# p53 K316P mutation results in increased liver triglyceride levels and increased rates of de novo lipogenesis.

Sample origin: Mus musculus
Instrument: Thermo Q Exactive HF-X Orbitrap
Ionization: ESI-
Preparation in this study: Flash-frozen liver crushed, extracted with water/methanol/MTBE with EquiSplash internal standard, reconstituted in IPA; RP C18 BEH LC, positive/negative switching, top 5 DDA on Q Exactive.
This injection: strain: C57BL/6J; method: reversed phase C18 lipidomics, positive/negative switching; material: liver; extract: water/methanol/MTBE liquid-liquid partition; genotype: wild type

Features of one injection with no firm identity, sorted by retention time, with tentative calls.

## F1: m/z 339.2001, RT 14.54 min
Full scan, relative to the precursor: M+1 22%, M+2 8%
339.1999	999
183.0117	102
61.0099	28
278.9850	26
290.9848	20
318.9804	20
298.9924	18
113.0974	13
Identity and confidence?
Ion C19H31O3S-, likely [M-H]- of C19H32O3S; structure open.

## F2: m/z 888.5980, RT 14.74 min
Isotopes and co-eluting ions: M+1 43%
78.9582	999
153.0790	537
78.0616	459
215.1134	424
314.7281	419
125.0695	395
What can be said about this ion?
Tentative composition C47H87NO12P-.

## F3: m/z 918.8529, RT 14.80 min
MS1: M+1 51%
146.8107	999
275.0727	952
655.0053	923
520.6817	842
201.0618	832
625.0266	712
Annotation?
Tentative composition C58H112NO6-. This scan alone may not settle the call. Some main peaks are unassigned, so the spectrum may be mixed.
